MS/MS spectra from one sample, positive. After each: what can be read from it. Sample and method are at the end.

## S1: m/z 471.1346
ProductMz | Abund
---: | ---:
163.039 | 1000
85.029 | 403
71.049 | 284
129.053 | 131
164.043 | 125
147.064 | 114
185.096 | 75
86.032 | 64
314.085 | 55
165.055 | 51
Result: Likely metal adduct ion. Estimated probability 0.58. RT 5.6 min.

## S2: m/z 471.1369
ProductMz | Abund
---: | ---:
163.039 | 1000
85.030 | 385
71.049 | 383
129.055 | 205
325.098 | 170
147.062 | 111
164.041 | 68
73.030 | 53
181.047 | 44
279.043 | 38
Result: Likely metal adduct ion. Estimated probability 0.58. RT 5.6 min.

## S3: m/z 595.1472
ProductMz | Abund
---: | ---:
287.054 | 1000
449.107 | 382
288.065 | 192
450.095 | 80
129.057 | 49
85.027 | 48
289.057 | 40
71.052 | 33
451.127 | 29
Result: Likely formula C30H26O13 ([M+H]+, ion C30H27O13+). Estimated probability 0.72. RT 5.7 min.
Annotated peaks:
  85.027: C4H5O2+
  287.054: C15H11O6+
Candidates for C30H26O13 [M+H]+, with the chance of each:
  0.10 Tiliroside, O=C(C=Cc1ccc(O)cc1)OCC1OC(Oc2c(-c3ccc(O)cc3)oc3cc(O)cc(O)c3c2=O)C(O)C(O)C1O
  0.05 buddlenoid A, O=C(C=Cc1ccc(O)cc1)OCC1OC(Oc2cc(O)c3c(=O)c(O)c(-c4ccc(O)cc4)oc3c2)C(O)C(O)C1O
  0.04 O=C(C=Cc1ccc(O)cc1)OCC1OC(Oc2cc3c(O)cc(=O)cc-3oc2-c2ccc(O)c(O)c2)C(O)C(O)C1O
  0.03 7-O-(4-Hydroxycinnamoyl) astragalin, O=C(C=Cc1ccc(O)cc1)Oc1cc(O)c2c(=O)c(OC3OC(CO)C(O)C(O)C3O)c(-c3ccc(O)cc3)oc2c1
  0.78 other

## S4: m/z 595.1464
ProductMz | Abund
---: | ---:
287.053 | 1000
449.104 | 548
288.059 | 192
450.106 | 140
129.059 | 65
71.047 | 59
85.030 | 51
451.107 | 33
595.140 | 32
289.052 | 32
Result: Likely formula C30H26O13 ([M+H]+, ion C30H27O13+). Class: Flavonoids. Estimated probability 0.73. RT 5.7 min.
Annotated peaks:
  71.047: C4H7O+
  85.030: C4H5O2+
  287.053: C15H11O6+
  595.140: precursor
Candidates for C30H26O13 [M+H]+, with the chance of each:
  0.10 Tiliroside, O=C(C=Cc1ccc(O)cc1)OCC1OC(Oc2c(-c3ccc(O)cc3)oc3cc(O)cc(O)c3c2=O)C(O)C(O)C1O
  0.05 buddlenoid A, O=C(C=Cc1ccc(O)cc1)OCC1OC(Oc2cc(O)c3c(=O)c(O)c(-c4ccc(O)cc4)oc3c2)C(O)C(O)C1O
  0.04 O=C(C=Cc1ccc(O)cc1)OCC1OC(Oc2cc3c(O)cc(=O)cc-3oc2-c2ccc(O)c(O)c2)C(O)C(O)C1O
  0.03 7-O-(4-Hydroxycinnamoyl) astragalin, O=C(C=Cc1ccc(O)cc1)Oc1cc(O)c2c(=O)c(OC3OC(CO)C(O)C(O)C3O)c(-c3ccc(O)cc3)oc2c1
  0.78 other

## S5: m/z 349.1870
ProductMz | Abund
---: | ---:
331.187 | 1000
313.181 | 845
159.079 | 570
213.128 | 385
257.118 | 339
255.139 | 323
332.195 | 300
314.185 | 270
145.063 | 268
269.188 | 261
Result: Reads as calcium adduct ion (CaC16H32NO3Na+). Estimated probability 0.52. RT 7.5 min.

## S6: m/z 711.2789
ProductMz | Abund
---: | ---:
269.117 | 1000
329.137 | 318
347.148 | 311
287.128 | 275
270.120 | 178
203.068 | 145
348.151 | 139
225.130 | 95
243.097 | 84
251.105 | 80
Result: Best ion formula, uncertain: C32H48NaO16+. This ion alone may not settle the call. Estimated probability 0.65. RT 8.8 min.
Annotated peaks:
  243.097: C13H16NaO3+

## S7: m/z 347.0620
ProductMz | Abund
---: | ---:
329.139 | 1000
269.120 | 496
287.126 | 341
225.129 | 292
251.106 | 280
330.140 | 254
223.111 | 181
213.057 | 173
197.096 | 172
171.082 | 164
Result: Likely metal adduct ion. This scan alone may not settle the call. Estimated probability 0.52. RT 8.8 min.

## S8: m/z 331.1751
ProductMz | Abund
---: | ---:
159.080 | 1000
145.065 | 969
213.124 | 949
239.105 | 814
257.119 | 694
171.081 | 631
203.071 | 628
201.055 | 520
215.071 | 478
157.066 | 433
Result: Reads as calcium adduct ion (CaC15H31O5+). Estimated probability 0.57. RT 9.1 min.

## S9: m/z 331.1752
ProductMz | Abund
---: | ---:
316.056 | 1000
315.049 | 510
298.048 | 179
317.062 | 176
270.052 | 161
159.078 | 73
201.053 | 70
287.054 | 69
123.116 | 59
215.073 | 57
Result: Likely metal adduct ion. Estimated probability 0.57. RT 10.0 min.

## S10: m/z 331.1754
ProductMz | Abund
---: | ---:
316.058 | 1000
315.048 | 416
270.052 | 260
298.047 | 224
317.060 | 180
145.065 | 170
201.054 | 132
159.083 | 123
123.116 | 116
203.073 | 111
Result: Likely metal adduct ion. Estimated probability 0.57. RT 10.0 min.

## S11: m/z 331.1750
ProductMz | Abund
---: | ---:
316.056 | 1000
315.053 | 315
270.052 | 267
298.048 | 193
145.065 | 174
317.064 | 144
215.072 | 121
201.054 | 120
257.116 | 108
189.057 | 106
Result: Likely metal adduct ion. Estimated probability 0.57. RT 10.0 min.

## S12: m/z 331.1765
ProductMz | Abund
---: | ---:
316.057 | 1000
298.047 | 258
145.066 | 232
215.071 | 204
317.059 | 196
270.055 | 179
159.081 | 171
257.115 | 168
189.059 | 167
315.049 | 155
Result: Likely metal adduct ion. Estimated probability 0.57. RT 10.1 min.

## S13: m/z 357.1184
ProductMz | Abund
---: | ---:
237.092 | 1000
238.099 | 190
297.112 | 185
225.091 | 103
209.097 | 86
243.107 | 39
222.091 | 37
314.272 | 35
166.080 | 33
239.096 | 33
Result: Likely metal adduct ion. Estimated probability 0.59. RT 10.6 min.

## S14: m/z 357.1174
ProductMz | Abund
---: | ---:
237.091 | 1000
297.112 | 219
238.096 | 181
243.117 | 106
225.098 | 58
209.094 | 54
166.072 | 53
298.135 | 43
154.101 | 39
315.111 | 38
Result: Likely metal adduct ion. Estimated probability 0.59. RT 10.6 min.

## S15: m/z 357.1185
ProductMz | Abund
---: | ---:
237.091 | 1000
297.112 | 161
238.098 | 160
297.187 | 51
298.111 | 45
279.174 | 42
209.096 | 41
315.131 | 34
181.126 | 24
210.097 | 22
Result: Likely metal adduct ion. Estimated probability 0.59. RT 10.7 min.

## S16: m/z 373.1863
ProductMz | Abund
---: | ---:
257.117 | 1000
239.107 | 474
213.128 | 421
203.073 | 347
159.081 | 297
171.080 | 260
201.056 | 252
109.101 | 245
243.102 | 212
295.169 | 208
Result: Reads as calcium adduct ion (CaC17H33O6+). Estimated probability 0.67. RT 11.7 min.

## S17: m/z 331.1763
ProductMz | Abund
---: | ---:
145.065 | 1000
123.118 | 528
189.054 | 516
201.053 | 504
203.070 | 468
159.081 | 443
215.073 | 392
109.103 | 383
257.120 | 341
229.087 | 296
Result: Reads as calcium adduct ion (CaC15H31O5+). Estimated probability 0.56. RT 12.6 min.

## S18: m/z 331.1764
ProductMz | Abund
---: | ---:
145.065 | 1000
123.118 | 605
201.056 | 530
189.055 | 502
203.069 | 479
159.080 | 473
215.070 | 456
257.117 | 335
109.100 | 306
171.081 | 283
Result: Reads as calcium adduct ion (CaC15H31O5+). Estimated probability 0.56. RT 12.6 min.

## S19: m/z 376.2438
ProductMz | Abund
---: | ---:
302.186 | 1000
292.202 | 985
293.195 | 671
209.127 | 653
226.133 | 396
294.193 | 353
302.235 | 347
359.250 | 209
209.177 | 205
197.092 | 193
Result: Best ion formula, uncertain: C22H34NO4+. This scan alone may not settle the call. RT 12.8 min.

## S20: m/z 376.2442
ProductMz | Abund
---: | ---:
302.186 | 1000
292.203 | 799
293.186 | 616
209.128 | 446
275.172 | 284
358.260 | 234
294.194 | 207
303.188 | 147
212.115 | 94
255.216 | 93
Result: Best ion formula, uncertain: C22H34NO4+. This scan alone may not settle the call. RT 12.8 min.

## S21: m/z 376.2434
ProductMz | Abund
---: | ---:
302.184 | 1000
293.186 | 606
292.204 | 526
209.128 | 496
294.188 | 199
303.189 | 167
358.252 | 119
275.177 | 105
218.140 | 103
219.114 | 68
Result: Best ion formula, uncertain: C22H34NO4+. This scan alone may not settle the call. Estimated probability 0.64. RT 12.9 min.
Annotated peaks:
  218.140: C10H20NO4+
  275.177: C21H23+
  292.204: C21H26N+

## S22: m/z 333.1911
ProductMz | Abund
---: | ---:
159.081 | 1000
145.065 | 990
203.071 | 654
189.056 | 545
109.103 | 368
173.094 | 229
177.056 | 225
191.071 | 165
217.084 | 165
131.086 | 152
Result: Reads as calcium adduct ion (CaC13H31N3O4+). Estimated probability 0.66. RT 13.3 min.

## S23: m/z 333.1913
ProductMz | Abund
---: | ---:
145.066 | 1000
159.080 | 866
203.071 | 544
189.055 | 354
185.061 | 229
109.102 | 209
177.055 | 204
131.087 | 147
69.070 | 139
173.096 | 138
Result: Reads as calcium adduct ion (CaC13H31N3O4+). Estimated probability 0.66. RT 13.3 min.

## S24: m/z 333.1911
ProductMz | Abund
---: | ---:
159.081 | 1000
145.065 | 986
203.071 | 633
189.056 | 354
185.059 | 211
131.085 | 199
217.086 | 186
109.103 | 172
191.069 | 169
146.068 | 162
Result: Reads as calcium adduct ion (CaC18H31NO2+). Estimated probability 0.61. RT 13.3 min.

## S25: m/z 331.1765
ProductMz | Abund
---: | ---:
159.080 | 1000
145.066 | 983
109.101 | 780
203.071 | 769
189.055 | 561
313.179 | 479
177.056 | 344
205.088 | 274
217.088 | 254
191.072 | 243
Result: Reads as calcium adduct ion (CaC15H31O5+). Estimated probability 0.54. RT 13.4 min.

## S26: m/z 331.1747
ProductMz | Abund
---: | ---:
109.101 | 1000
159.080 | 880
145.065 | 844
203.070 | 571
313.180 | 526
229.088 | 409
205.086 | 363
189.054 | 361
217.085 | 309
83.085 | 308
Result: Reads as calcium adduct ion (CaC15H31O5+). Estimated probability 0.54. RT 13.4 min.

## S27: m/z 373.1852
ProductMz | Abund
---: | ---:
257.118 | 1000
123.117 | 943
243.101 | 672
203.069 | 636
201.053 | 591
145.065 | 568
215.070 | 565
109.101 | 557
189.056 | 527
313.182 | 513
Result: Reads as calcium adduct ion (CaC17H33O6+). Estimated probability 0.67. RT 14.7 min.

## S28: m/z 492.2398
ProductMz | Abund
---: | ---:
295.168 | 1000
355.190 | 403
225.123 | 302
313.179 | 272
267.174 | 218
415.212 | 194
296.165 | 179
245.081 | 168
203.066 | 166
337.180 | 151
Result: Best ion formula, uncertain: C29H34NO6+. Estimated probability 0.58. RT 15.3 min.
Annotated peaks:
  245.081: C14H13O4+
  267.174: C19H23O+
  295.168: C20H23O2+
  296.165: C19H22NO2+
  313.179: C20H25O3+
  337.180: C22H25O3+
  355.190: C22H27O4+
  415.212: C24H31O6+

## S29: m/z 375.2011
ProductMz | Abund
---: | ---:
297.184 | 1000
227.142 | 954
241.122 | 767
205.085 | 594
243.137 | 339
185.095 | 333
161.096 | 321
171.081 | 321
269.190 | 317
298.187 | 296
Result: Best ion formula, uncertain: C18H31O8+. This spectrum alone may not be enough to confirm it. Estimated probability 0.61. RT 15.5 min.
Annotated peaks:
  161.096: C11H13O+
  171.081: C12H11O+
  185.095: C13H13O+
  205.085: C12H13O3+
  227.142: C16H19O+
  241.122: C16H17O2+
  243.137: C16H19O2+

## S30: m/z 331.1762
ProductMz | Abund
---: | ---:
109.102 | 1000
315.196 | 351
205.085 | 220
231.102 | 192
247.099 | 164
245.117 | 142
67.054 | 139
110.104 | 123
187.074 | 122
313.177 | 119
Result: Likely metal adduct ion. Estimated probability 0.53. RT 15.6 min.

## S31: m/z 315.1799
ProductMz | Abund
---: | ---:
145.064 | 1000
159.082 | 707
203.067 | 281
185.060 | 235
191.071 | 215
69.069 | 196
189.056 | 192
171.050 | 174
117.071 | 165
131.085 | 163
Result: Reads as calcium adduct ion (CaC15H31O4+). Estimated probability 0.62. RT 16.0 min.

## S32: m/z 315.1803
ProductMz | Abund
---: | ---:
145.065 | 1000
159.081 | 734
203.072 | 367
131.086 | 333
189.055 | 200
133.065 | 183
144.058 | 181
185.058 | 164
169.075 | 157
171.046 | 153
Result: Reads as calcium adduct ion (CaC15H31O4+). Estimated probability 0.62. RT 16.0 min.

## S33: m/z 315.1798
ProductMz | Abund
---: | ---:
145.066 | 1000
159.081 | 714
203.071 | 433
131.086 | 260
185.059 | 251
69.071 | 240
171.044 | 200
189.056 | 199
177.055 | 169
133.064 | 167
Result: Reads as calcium adduct ion (CaC15H31O4+). Estimated probability 0.62. RT 16.0 min.

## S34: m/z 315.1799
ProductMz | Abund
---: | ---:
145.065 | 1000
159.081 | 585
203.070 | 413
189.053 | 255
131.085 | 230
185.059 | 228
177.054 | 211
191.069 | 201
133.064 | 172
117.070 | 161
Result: Reads as calcium adduct ion (CaC15H31O4+). Estimated probability 0.62. RT 16.0 min.

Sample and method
Sample origin: Eremophila scoparia
MS platform: micrOTOF-Q II
Preparation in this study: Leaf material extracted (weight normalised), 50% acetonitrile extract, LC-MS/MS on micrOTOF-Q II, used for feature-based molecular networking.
Setting: eremean
Material: leaf extract
Phylogenetic clade: h14
Project: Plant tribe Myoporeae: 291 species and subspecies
